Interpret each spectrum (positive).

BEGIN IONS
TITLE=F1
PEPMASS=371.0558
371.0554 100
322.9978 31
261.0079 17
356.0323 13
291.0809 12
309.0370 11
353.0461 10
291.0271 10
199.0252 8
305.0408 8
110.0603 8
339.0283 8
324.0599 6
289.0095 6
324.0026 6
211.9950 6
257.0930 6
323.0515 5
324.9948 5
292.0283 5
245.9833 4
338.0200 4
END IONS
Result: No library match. No formula scored well. Neutral losses: CH4O to 339.0283, CH4S to 323.0515. Small ions: 110.0603 C6H8NO+. Elutes at 6.6 min.

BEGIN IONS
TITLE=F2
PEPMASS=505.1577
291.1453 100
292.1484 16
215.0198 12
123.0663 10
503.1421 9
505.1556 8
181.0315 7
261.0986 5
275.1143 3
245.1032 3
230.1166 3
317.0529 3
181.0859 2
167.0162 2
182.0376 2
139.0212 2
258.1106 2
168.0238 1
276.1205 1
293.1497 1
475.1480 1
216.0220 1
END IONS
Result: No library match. Tentative formulas, best first: C23H29N4O5S2+, score 0.09. Small ions: 123.0663 C5H7N4+. Elutes at 6.6 min.

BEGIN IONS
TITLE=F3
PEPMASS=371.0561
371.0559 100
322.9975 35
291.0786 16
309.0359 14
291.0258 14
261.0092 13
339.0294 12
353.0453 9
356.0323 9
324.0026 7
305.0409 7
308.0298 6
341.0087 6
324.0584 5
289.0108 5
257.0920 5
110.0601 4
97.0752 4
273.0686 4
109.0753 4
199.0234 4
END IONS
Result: Ion formula probably C16H17Cl2N2O4+. Another ion of the same compound would help confirm this. Elutes at 6.6 min.
Peaks: 97.0752 C5H9N2+; 109.0753 C6H9N2+; 110.0601 C6H8NO+; 257.0920 C14H13N2O3+ loss of C2H4Cl2O; 261.0092 C14H9Cl2N+•; 273.0686 C13H17Cl2NO+•; 291.0786 C16H16ClO3+ loss of HClN2O; 322.9975 C14H9Cl2N2O3+ loss of C2H8O; 339.0294 C15H13Cl2N2O3+ loss of CH4O; 341.0087 C14H11Cl2N2O4+ loss of C2H6; 353.0453 C16H15Cl2N2O3+ loss of H2O; 356.0323 C15H14Cl2N2O4+•; 371.0559 precursor

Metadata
Organism: Burkholderia
Instrument: impact
Genotype: hmgA variant
Strain: Burkholderia cenocepacia K56-2
Extract: ethyl acetate
Medium: LB
Study: Burkholderia trimethoprim LB
Repository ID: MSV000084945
